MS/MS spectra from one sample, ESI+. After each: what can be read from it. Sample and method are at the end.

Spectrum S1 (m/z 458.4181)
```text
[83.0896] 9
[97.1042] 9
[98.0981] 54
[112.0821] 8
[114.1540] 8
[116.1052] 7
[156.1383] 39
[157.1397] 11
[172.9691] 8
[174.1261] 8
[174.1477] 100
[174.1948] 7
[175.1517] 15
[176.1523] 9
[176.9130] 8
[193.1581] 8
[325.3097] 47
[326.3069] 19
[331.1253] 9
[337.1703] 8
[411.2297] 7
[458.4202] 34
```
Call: Tentative composition C27H56NO4+. This scan alone may not settle the call. tR 486 s.
Peaks:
m/z 98.0981 C6H12N+
m/z 156.1383 C9H18NO+
m/z 174.1477 C9H20NO2+
m/z 193.1581 C13H21O+
m/z 325.3097 C21H41O2+
m/z 326.3069 C20H40NO2+
m/z 458.4202 C27H56NO4+ precursor

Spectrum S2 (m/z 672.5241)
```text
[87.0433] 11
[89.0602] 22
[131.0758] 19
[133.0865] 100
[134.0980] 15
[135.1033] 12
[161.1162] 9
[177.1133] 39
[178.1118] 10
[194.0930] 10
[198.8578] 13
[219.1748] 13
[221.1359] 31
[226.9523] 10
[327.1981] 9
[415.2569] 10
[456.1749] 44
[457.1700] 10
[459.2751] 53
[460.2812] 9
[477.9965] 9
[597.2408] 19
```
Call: Tentative composition C34H74NO11+. tR 502 s.
Candidates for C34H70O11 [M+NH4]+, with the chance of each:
CCCCCCCCCCCCCCOCCOCCOCCOCCOCCOCCOCCOCCOCCOCCO 0.22
other 0.78
Peaks:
m/z 87.0433 C4H7O2+
m/z 89.0602 C4H9O2+
m/z 133.0865 C6H13O3+
m/z 135.1033 C6H15O3+
m/z 161.1162 C8H17O3+
m/z 177.1133 C8H17O4+
m/z 219.1748 C15H23O+
m/z 221.1359 C17H17+
m/z 327.1981 C21H27O3+
m/z 415.2569 C18H39O10+

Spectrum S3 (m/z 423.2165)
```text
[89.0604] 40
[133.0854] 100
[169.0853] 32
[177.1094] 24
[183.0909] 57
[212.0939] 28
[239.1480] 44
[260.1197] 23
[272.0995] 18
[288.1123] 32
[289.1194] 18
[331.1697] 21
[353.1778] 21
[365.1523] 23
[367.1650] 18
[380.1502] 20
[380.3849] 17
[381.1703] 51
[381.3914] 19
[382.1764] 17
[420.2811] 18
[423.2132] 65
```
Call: Neutral losses: C3H6 to 381.1703. Small ions: 89.0604 C4H9O2+. No formula scored well. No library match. tR 480 s.

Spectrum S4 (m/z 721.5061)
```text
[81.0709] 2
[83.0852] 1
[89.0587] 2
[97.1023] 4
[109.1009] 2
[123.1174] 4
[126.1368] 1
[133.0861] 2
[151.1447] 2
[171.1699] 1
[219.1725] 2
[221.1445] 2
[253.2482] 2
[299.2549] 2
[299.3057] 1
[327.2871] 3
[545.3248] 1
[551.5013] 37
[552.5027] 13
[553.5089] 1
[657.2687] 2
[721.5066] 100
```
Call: Tentative composition C36H74NaO12+. Another ion of the same compound would help confirm this. tR 500 s.
Peaks:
m/z 81.0709 C6H9+
m/z 89.0587 C4H9O2+
m/z 97.1023 C7H13+
m/z 123.1174 C9H15+
m/z 133.0861 C6H13O3+
m/z 327.2871 C20H39O3+
m/z 721.5066 C36H74NaO12+ precursor

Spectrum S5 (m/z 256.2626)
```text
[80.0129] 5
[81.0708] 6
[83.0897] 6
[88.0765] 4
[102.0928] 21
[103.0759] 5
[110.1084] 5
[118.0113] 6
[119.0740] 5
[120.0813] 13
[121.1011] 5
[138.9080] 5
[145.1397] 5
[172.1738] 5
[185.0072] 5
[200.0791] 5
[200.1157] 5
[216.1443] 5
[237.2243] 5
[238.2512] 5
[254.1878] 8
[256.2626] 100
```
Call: Tentative composition C16H34NO+. This scan alone may not settle the call. tR 498 s.

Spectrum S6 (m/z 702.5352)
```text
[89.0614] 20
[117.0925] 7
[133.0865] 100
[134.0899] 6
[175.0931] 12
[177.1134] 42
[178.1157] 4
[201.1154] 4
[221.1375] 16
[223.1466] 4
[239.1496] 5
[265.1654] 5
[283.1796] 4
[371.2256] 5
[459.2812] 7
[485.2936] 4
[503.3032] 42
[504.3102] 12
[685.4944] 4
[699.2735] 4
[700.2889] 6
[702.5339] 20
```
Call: Tentative composition C35H76NO12+. tR 488 s.
Candidates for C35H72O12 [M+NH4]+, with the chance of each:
CCCCCCCCCCCCCOCCOCCOCCOCCOCCOCCOCCOCCOCCOCCOCCO 0.26
CCCCCCCCCCCC(C)OCCOCCOCCOCCOCCOCCOCCOCCOCCOCCOCCO (in silico) 0.04
other 0.70
Peaks:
m/z 89.0614 C4H9O2+
m/z 117.0925 C6H13O2+
m/z 133.0865 C6H13O3+
m/z 177.1134 C8H17O4+
m/z 221.1375 C10H21O5+
m/z 239.1496 C10H23O6+
m/z 265.1654 C12H25O6+
m/z 459.2812 C20H43O11+
m/z 503.3032 C22H47O12+
m/z 702.5339 C35H76NO12+ precursor

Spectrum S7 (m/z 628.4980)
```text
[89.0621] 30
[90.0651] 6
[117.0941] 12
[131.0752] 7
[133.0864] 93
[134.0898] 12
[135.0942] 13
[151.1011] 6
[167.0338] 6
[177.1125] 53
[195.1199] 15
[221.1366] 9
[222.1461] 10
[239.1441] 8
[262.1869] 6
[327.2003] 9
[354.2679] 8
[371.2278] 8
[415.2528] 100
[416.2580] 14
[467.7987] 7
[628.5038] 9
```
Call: Tentative composition C32H70NO10+. tR 501 s.
Candidates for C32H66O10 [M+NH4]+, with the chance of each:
CCCCCCCCCCCCCCOCCOCCOCCOCCOCCOCCOCCOCCOCCO 0.28
CCCCCCCCCCCCC(C)OCCOCCOCCOCCOCCOCCOCCOCCOCCO (in silico) 0.07
other 0.65
Peaks:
m/z 133.0864 C6H13O3+
m/z 167.0338 C8H7O4+
m/z 177.1125 C8H17O4+
m/z 221.1366 C10H21O5+
m/z 239.1441 C17H19O+
m/z 371.2278 C16H35O9+
m/z 415.2528 C18H39O10+
m/z 628.5038 C32H70NO10+ precursor

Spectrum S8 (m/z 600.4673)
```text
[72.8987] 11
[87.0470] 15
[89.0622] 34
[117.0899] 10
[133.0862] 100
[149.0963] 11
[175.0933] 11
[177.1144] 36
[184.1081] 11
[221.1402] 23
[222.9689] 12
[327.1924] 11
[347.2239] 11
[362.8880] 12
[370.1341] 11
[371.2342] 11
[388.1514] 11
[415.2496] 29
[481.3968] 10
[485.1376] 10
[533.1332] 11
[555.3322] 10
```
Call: Tentatively Polidocanol, CCCCCCCCCCCCOCCOCCOCCOCCOCCOCCOCCOCCOCCO or a related isomer (C30H62O10, [M+NH4]+). tR 479 s.

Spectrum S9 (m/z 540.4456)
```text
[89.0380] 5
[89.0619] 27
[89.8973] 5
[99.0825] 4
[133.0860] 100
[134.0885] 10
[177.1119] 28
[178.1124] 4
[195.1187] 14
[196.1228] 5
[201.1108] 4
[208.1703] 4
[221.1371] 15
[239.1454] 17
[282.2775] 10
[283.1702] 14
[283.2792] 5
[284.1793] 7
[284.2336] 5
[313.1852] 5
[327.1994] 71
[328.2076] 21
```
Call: C28H62NO8+; most likely C28H58O8 as [M+NH4]+. No structure assigned. Likely class: Organooxygen compounds. tR 503 s.
Candidates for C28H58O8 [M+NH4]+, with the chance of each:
CCCCCCCCCCCCCCOCCOCCOCCOCCOCCOCCOCCO 0.51
CCCCCCCCCCCCC(C)OCCOCCOCCOCCOCCOCCOCCO (in silico) 0.03
other 0.46
Peaks:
m/z 89.0380 C7H5+
m/z 99.0825 C6H11O+
m/z 195.1187 C15H15+
m/z 201.1108 C10H17O4+
m/z 208.1703 C13H22NO+
m/z 282.2775 C18H36NO+
m/z 313.1852 C13H29O8+
m/z 327.1994 C14H31O8+

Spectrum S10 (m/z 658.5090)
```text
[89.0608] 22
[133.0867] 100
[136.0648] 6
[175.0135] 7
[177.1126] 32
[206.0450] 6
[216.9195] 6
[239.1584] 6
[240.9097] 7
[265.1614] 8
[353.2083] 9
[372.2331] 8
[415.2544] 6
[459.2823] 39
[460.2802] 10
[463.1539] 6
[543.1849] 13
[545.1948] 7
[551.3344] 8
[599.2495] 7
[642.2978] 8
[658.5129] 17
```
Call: C33H72NO11+; most likely C33H68O11 as [M+NH4]+. No structure assigned. This scan alone may not settle the call. tR 490 s.
Candidates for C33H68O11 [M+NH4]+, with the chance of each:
CCCCCCCCCCCC(C)OCCOCCOCCOCCOCCOCCOCCOCCOCCOCCO 0.11
C13-Alcohol-10-ethoxylate, CCCCCCCCCCCCCOCCOCCOCCOCCOCCOCCOCCOCCOCCOCCO 0.09
other 0.80
Peaks:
m/z 89.0608 C4H9O2+
m/z 133.0867 C6H13O3+
m/z 177.1126 C8H17O4+
m/z 265.1614 C19H21O+
m/z 415.2544 C18H39O10+
m/z 459.2823 C20H43O11+
m/z 460.2802 C19H42NO11+
m/z 658.5129 C33H72NO11+ precursor

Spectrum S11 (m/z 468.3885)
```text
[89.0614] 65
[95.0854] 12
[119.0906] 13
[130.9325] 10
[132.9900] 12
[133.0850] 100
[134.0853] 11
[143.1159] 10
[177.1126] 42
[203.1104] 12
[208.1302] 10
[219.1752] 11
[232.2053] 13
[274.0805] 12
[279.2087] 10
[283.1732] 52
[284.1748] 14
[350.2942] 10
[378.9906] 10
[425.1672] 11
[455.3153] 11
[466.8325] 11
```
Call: Tentative composition C24H54NO7+. This spectrum alone may not be enough to confirm it. tR 481 s.
Candidates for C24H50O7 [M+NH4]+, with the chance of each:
Hexaethylene glycol monododecyl ether, CCCCCCCCCCCCOCCOCCOCCOCCOCCOCCO 0.09
CCCCCCCC(CCCC)OCCOCCOCCOCCOCCOCCO 0.03
other 0.88
Peaks:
m/z 95.0854 C7H11+
m/z 219.1752 C15H23O+
m/z 232.2053 C16H26N+
m/z 283.1732 C12H27O7+
m/z 350.2942 C18H40NO5+

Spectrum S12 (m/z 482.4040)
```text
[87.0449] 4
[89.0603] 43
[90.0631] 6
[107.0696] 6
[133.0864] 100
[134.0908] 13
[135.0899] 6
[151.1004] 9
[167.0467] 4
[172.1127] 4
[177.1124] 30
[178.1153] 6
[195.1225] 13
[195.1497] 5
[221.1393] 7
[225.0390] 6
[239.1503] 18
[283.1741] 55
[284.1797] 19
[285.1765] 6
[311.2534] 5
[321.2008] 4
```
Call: C25H56NO7+; most likely C25H52O7 as [M+NH4]+. No structure assigned. tR 492 s.
Candidates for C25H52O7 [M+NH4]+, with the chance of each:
CCCCCCCCCCCCCOCCOCCOCCOCCOCCOCCO 0.24
CCCCCCCCCCCC(C)OCCOCCOCCOCCOCCOCCO (in silico) 0.08
other 0.68
Peaks:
m/z 87.0449 C4H7O2+
m/z 107.0696 C4H11O3+
m/z 195.1225 C8H19O5+
m/z 239.1503 C10H23O6+
m/z 283.1741 C12H27O7+

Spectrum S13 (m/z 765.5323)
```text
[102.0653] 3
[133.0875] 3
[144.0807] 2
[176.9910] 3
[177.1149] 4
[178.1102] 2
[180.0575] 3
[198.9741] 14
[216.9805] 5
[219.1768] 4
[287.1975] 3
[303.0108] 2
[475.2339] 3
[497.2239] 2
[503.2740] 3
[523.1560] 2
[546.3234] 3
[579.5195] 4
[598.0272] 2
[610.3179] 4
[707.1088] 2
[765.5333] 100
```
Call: Tentative composition C38H78NaO13+. Another ion of the same compound would help confirm this. tR 500 s.

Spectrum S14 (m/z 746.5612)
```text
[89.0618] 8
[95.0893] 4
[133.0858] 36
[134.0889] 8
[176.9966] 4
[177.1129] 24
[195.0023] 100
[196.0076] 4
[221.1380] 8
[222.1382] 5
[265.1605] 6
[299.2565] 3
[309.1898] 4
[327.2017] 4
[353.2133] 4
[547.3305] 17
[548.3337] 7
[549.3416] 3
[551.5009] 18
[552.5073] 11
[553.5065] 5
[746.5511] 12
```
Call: Tentative composition C37H80NO13+. This scan alone may not settle the call. tR 489 s.
Peaks:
m/z 89.0618 C4H9O2+
m/z 133.0858 C6H13O3+
m/z 177.1129 C8H17O4+
m/z 221.1380 C10H21O5+
m/z 265.1605 C19H21O+
m/z 309.1898 C14H29O7+
m/z 353.2133 C23H29O3+
m/z 547.3305 C24H51O13+
m/z 551.5009 C35H67O4+

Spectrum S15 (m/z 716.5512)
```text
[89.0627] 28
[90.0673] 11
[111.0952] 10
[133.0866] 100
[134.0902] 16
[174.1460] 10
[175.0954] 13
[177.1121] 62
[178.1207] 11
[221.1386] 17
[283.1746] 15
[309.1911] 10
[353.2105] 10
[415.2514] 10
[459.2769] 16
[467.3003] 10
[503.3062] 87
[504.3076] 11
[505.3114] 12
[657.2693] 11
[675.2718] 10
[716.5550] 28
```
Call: Tentative composition C36H78NO12+. tR 500 s.
Candidates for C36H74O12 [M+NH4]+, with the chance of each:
CCCCCCCCCCCCCCOCCOCCOCCOCCOCCOCCOCCOCCOCCOCCOCCO 0.21
other 0.79
Peaks:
m/z 133.0866 C6H13O3+
m/z 175.0954 C8H15O4+
m/z 177.1121 C8H17O4+
m/z 221.1386 C10H21O5+
m/z 283.1746 C12H27O7+
m/z 309.1911 C14H29O7+
m/z 353.2105 C23H29O3+
m/z 415.2514 C18H39O10+
m/z 459.2769 C20H43O11+
m/z 503.3062 C22H47O12+
m/z 716.5550 C36H78NO12+ precursor

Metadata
Mass spectrometer: maxis
Preparation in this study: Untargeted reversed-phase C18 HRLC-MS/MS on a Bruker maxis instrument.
Run details: run type: medium control; medium: RPMI
Dataset: UCSD U01 iARM Preliminary Metabolomics Untargeted RP-C18
Keywords: UCSD U01
